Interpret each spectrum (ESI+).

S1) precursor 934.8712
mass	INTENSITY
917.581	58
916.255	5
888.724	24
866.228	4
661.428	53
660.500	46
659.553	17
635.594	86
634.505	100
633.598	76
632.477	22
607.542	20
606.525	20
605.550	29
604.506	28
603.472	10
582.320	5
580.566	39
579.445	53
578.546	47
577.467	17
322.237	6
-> Best ion formula, uncertain: C59H116NO6+. Some main peaks are unassigned, so the spectrum may be mixed. Retention time: 25.5 min.

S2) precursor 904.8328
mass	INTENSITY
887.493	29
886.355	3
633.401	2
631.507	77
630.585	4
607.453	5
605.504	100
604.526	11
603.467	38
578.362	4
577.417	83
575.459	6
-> Best ion formula, uncertain: C57H110NO6+. Some main peaks are unassigned, so the spectrum may be mixed. Retention time: 24.8 min.

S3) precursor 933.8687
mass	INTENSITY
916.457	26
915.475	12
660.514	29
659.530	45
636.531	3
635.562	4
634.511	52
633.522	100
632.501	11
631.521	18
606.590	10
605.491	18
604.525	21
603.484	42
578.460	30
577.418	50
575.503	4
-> Best ion formula, uncertain: C59H114NO6+. The selected precursor is its M+1 isotope peak. Retention time: 26.1 min.

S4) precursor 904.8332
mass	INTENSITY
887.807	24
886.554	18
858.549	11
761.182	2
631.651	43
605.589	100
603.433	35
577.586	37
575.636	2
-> Ion C57H110NO6+, likely [M+NH4]+ of C57H106O6; structure open. Retention time: 26.0 min.

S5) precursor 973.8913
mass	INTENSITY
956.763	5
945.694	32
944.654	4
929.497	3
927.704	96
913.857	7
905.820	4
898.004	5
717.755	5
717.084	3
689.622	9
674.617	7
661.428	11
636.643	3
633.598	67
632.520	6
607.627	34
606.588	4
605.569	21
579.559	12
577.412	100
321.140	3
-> Best ion formula, uncertain: C61H117N2O6+. Another ion of the same compound would help confirm this. Some main peaks are unassigned, so the spectrum may be mixed. Retention time: 25.7 min.

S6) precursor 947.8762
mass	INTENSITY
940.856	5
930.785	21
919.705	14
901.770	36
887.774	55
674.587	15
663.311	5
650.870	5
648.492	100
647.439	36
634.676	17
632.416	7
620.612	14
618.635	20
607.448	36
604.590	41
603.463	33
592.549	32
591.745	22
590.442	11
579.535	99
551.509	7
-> Best ion formula, uncertain: C59H115N2O6+. Another ion of the same compound would help confirm this. Some main peaks are unassigned, so the spectrum may be mixed. Retention time: 26.1 min.

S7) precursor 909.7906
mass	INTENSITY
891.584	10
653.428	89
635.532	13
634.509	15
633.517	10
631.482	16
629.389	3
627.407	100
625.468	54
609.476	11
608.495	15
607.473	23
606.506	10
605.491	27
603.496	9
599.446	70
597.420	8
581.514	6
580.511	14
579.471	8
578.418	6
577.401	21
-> Best ion formula, uncertain: C59H105O6+. Another ion of the same compound would help confirm this. Some main peaks are unassigned, so the spectrum may be mixed. Retention time: 25.2 min.

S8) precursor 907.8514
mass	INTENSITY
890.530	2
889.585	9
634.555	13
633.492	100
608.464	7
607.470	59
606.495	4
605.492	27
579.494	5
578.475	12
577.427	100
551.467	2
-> Best ion formula, uncertain: C57H112NO6+. The selected precursor is its M+1 isotope peak. Retention time: 26.0 min.

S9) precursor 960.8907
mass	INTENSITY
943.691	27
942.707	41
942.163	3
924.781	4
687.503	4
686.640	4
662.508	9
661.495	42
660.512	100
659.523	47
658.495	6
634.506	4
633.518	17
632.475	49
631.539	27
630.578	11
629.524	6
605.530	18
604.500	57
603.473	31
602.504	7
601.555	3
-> Best ion formula, uncertain: C61H118NO6+. This scan alone may not settle the call. Some main peaks are unassigned, so the spectrum may be mixed. Retention time: 25.9 min.

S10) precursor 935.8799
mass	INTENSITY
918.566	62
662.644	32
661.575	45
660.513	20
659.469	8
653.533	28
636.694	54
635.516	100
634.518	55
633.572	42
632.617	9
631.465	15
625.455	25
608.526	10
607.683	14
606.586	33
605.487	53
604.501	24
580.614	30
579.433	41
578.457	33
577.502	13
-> Best ion formula, uncertain: C58H115N2O6+. Another ion of the same compound would help confirm this. Some main peaks are unassigned, so the spectrum may be mixed. Retention time: 26.0 min.

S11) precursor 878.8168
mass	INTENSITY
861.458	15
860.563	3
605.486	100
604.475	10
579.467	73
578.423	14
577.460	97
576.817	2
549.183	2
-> Composition C55H108NO6+; not identified further. This scan alone may not settle the call. Some main peaks are unassigned, so the spectrum may be mixed. Retention time: 25.7 min.

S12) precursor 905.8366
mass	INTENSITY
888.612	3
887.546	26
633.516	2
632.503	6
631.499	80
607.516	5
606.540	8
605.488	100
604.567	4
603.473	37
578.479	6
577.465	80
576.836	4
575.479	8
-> Best ion formula, uncertain: C57H110NO6+. The selected precursor is its M+1 isotope peak. Retention time: 25.0 min.

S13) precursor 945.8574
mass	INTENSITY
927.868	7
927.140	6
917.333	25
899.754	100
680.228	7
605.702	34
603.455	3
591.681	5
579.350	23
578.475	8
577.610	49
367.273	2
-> Best ion formula, uncertain: C59H113N2O6+. Another ion of the same compound would help confirm this. Some main peaks are unassigned, so the spectrum may be mixed. Retention time: 24.7 min.

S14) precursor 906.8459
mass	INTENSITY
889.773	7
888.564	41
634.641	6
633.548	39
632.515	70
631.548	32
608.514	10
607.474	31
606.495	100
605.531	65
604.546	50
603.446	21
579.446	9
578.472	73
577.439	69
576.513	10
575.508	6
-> Best ion formula, uncertain: C57H112NO6+. Some main peaks are unassigned, so the spectrum may be mixed. Retention time: 25.6 min.

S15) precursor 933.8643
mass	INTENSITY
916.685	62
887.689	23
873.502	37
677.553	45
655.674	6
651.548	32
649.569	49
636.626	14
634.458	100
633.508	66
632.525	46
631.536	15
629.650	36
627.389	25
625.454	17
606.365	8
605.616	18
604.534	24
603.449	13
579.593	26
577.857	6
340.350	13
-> Best ion formula, uncertain: C59H114NO6+. The selected precursor is its M+1 isotope peak. Retention time: 25.0 min.

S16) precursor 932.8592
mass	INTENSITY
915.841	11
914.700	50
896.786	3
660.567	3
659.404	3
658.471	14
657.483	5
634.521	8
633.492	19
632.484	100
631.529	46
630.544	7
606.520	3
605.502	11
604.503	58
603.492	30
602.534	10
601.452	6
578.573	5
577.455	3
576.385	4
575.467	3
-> Best ion formula, uncertain: C59H114NO6+. This scan alone may not settle the call. Some main peaks are unassigned, so the spectrum may be mixed. Retention time: 24.8 min.

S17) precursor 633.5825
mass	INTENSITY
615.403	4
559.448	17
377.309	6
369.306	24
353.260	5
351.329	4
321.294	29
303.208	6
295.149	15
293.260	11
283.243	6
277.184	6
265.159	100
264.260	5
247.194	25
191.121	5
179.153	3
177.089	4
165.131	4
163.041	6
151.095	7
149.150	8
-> Best ion formula, uncertain: C41H77O4+. Retention time: 26.3 min.

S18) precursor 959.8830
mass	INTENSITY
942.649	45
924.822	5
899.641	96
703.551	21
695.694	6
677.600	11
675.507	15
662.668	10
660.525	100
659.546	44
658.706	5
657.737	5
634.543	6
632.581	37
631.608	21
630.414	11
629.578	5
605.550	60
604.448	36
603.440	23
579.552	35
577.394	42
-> Best ion formula, uncertain: C61H116NO6+. The selected precursor is its M+1 isotope peak. Retention time: 25.5 min.

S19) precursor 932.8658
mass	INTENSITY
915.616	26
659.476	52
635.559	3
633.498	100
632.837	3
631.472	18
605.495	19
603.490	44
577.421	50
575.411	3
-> Best ion formula, uncertain: C59H114NO6+. Some main peaks are unassigned, so the spectrum may be mixed. Retention time: 26.1 min.

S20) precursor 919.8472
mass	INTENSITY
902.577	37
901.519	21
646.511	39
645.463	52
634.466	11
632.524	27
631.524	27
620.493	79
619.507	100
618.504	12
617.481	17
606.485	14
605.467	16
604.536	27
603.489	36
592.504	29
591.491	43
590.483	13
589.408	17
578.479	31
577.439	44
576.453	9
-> Best ion formula, uncertain: C57H111N2O6+. Another ion of the same compound would help confirm this. Some main peaks are unassigned, so the spectrum may be mixed. Retention time: 25.7 min.

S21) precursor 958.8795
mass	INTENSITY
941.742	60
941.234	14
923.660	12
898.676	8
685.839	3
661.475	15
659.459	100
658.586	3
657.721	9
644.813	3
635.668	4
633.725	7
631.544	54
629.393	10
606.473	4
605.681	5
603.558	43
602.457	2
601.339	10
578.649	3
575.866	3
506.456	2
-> Best ion formula, uncertain: C61H116NO6+. Some main peaks are unassigned, so the spectrum may be mixed. Retention time: 25.4 min.

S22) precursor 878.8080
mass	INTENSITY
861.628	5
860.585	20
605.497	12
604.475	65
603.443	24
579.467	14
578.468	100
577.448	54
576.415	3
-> Best ion formula, uncertain: C55H106NO6+. The selected precursor is its M+2 isotope peak. Retention time: 24.5 min.

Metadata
Organism or sample type: Mus musculus
Instrument: LTQ-FT Thermo Scientific
Preparation in this study: Lipid droplets isolated from mouse liver, lipids extracted, diluted 1:50 for TG and 1:3 for phospholipids; reverse-phase C18 UHPLC (Hypersil GOLD) with positive ESI on LTQ-FT Ultra.
Study design: Lipid droplets were isolated from hepatocytes of mice that were fed normal chow, fasted, or fed a high-fat diet. Lipidomic profiles of triacylglycerols and phospholipids were compared to see how nutritional stress changes the lipid droplet lipidome.
Genotype: wild type
Method: TG positive mode LC-MS, LTQ ion trap
Material: hepatocyte lipid droplets
Treatment: fed high-fat diet
Title: MetaboLights MTBLS26 - GNPS Lipidomic analysis of lipid droplets from murine hepatocytes reveals distinct signatures for nutritional stress.
Repository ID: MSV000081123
